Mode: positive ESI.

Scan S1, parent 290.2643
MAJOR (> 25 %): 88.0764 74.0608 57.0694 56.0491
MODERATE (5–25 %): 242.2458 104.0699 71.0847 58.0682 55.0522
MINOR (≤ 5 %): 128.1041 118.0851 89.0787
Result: [M+H]+ of C16H35NO3; a weak lead is N,N-bis(2-hydroxyethyl)dodecan-1-amine oxide, CCCCCCCCCCCC[N+]([O-])(CCO)CCO or something close to it. (p = 0.52). It comes off at 2.0 min.
Assigned peaks: 242.2458 C15H32NO+ | 104.0699 C4H10NO2+ | 88.0764 C4H10NO+ | 74.0608 C3H8NO+ | 71.0847 C5H11+ | 57.0694 C4H9+ | 56.0491 C3H6N+
Candidates for C16H35NO3 [M+H]+, with the chance of each: N,N-bis(2-hydroxyethyl)dodecan-1-amine oxide, CCCCCCCCCCCC[N+]([O-])(CCO)CCO, p=0.52 | none of these, p=0.48

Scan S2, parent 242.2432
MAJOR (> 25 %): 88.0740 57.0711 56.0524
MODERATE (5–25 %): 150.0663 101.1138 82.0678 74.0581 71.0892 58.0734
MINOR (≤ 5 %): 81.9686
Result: No formula scored well. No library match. It comes off at 2.0 min.

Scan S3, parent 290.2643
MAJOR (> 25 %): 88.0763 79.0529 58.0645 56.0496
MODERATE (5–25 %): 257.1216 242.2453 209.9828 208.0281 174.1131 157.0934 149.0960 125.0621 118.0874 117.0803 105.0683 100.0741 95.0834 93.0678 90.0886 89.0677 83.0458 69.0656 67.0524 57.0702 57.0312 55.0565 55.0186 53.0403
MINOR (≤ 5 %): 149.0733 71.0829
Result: By mass alone: 88.0763 C4H10NO+, 58.0645 C3H8N+, 57.0702 C4H9+, 56.0496 C3H6N+, 55.0186 C3H3O+. No formula scored well. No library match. It comes off at 2.0 min.

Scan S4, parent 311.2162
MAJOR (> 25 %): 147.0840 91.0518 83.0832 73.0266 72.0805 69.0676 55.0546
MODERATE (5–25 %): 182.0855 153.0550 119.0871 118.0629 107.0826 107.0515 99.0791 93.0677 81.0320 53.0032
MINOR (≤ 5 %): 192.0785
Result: By mass alone: 73.0266 C3H5O2+, 72.0805 C4H10N+, 55.0546 C4H7+. No formula scored well. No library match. It comes off at 2.0 min.

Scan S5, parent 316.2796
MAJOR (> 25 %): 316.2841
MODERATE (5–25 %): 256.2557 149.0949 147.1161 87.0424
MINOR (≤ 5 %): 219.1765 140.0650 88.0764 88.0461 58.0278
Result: By mass alone: 88.0764 C4H10NO+, 87.0424 C4H7O2+. No formula scored well. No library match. It comes off at 2.1 min.

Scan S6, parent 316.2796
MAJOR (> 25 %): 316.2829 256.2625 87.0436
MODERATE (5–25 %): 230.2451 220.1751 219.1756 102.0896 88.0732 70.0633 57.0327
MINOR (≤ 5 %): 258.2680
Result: Tentative composition C18H38NO3+. (p = 0.61). It comes off at 2.1 min.
Assigned peaks: 316.2829 C18H38NO3+ (precursor) | 256.2625 C16H34NO+ | 230.2451 C14H32NO+ | 102.0896 C5H12NO+ | 87.0436 C4H7O2+ | 70.0633 C4H8N+ | 57.0327 C3H5O+

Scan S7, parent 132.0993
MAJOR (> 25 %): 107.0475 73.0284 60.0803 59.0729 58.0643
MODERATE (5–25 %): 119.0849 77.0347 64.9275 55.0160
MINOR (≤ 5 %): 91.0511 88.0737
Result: By mass alone: 60.0803 C3H10N+, 58.0643 C3H8N+. No formula scored well. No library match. It comes off at 2.2 min.

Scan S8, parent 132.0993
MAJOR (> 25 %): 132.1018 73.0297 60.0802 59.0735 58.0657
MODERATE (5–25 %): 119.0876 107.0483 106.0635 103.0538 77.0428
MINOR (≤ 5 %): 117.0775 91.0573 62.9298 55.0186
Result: By mass alone: 60.0802 C3H10N+, 58.0657 C3H8N+. No formula scored well. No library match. It comes off at 2.2 min.

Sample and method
Organism: Antarctic bacteria
MS platform: Agilent QTOF
Preparation in this study: In situ ethyl acetate extraction of 7-day cultures at 15 °C, dried, resuspended in methanol; 1 µL on Zorbax C8 RRHD column, water/acetonitrile gradient, Agilent QTOF MS/MS at 20 eV.
Study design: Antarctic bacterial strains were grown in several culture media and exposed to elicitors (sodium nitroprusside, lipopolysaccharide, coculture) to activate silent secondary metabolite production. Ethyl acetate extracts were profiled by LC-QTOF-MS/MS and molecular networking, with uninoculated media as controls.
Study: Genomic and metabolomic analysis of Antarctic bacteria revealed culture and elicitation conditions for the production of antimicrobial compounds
